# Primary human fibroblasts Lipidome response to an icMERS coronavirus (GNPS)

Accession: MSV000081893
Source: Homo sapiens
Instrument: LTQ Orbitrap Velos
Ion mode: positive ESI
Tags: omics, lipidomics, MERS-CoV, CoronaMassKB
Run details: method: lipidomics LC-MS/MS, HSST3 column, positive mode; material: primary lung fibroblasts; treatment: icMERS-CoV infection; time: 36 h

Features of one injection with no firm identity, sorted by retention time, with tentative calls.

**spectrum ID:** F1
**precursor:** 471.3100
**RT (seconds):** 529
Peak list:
102.091/100% [C5H12NO+]
471.305/55% [precursor]
123.117/22% [C9H15+]
184.169/7% [C11H22NO+]
128.107/6% [C7H14NO+]
424.305/5%
302.196/4%
Annotation: Ion C24H43N2O7+, likely [M+H]+ of C24H42N2O7; structure open. (p = 0.79)

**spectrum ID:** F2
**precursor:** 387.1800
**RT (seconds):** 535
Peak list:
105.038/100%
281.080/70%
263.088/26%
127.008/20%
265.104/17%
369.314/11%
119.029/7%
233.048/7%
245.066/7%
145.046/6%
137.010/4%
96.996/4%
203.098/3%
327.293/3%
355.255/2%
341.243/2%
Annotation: Best ion formula, uncertain: C22H27O6+. A better scan would help confirm this. Some main peaks are unassigned, so the spectrum may be mixed.

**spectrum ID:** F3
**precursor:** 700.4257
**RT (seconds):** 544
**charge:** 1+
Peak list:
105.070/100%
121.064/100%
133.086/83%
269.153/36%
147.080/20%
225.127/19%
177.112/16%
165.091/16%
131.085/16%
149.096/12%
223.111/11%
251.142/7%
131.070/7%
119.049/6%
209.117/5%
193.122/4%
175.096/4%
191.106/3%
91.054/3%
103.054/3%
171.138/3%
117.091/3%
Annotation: By mass alone: 131.085 C10H11+, 105.070 C8H9+. Formula candidates: C36H62NO12+ 0.16. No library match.

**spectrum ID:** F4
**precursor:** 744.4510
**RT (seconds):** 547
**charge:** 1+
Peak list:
121.064/100% [C8H9O+]
105.070/90% [C8H9+]
133.086/39% [C6H13O3+]
147.080/21% [C10H11O+]
171.137/17% [C10H19O2+]
131.085/13% [C10H11+]
149.096/9% [C10H13O+]
269.153/9% [C18H21O2+]
165.090/7% [C10H13O2+]
103.039/7% [C4H7O3+]
225.126/7% [C16H17O+]
177.112/6% [C8H17O4+]
223.111/6% [C16H15O+]
119.049/5% [C8H7O+]
103.054/4%
91.054/4%
93.070/3%
129.070/3%
251.141/3%
145.064/3%
131.070/3%
119.085/2%
Annotation: Ion C38H66NO13+, likely [M+NH4]+ of C38H62O13; structure open. (p = 0.86).
Structure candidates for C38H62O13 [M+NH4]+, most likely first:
OCCOCCOCCOCCOCCOCCOCCOCCOCCOCCOCCOCCOc1ccc(CCc2ccccc2)cc1 (in silico) 9%
CC(c1ccccc1)c1ccc(OCCOCCOCCOCCOCCOCCOCCOCCOCCOCCOCCOCCO)cc1 (in silico) 4%
OCCOCCOCCOCCOCCOCCOCCOCCOCCOCCOCCOCCOc1ccccc1CCc1ccccc1 (in silico) 3%
something else 84%

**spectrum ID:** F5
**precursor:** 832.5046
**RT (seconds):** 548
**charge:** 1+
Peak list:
121.064/100% [C8H9O+]
105.070/94% [C8H9+]
171.137/76% [C10H19O2+]
133.086/66% [C6H13O3+]
103.039/28% [C4H7O3+]
147.080/23% [C10H11O+]
355.069/22% [C8H19O15+]
269.153/20% [C18H21O2+]
131.085/14% [C10H11+]
745.475/13% [C39H69O13+]
149.095/11% [C10H13O+]
299.061/11% [C9H15O11+]
177.111/10% [C8H17O4+]
225.126/9% [C16H17O+]
221.083/9%
223.111/9% [C16H15O+]
359.027/8%
149.044/8% [C5H9O5+]
131.070/7% [C6H11O3+]
165.091/7% [C10H13O2+]
285.009/6% [C7H9O12+]
281.051/6% [C9H13O10+]
Annotation: Ion C42H74NO15+, likely [M+NH4]+ of C42H70O15; structure open. (p = 0.82).
Structure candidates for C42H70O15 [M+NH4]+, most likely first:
OCCOCCOCCOCCOCCOCCOCCOCCOCCOCCOCCOCCOCCOCCOc1ccc(CCc2ccccc2)cc1 (in silico) 13%
CC(c1ccccc1)c1ccc(OCCOCCOCCOCCOCCOCCOCCOCCOCCOCCOCCOCCOCCOCCO)cc1 (in silico) 4%
something else 83%

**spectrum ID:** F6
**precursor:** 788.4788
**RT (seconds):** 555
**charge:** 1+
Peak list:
121.064/100% [C8H9O+]
105.070/100% [C8H9+]
171.137/56% [C10H19O2+]
133.086/40% [C6H13O3+]
147.080/23% [C10H11O+]
103.039/20% [C4H7O3+]
131.085/13% [C10H11+]
149.096/11% [C10H13O+]
269.153/8% [C18H21O2+]
225.127/7% [C16H17O+]
119.049/7% [C8H7O+]
165.091/6% [C10H13O2+]
177.112/5% [C8H17O4+]
603.531/5%
223.111/5% [C16H15O+]
184.073/4%
91.054/4% [C7H7+]
185.153/4%
103.054/3%
129.070/3%
251.142/3%
95.085/3%
Annotation: Ion C40H70NO14+, likely [M+NH4]+ of C40H66O14; structure open. (p = 0.78)

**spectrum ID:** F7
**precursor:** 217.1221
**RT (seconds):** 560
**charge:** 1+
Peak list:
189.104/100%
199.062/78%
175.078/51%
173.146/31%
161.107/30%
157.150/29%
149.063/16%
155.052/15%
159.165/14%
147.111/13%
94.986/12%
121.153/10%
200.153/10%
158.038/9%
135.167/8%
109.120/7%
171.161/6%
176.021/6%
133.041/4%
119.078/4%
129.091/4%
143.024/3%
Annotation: Composition C14H17O2+; not identified further. A better scan would help confirm this. Some main peaks are unassigned, so the spectrum may be mixed.

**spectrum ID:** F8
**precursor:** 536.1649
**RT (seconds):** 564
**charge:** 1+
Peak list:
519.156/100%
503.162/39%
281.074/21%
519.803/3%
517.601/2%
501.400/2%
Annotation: Reads as siloxane background ion. A better scan would help confirm this. (p = 0.93)
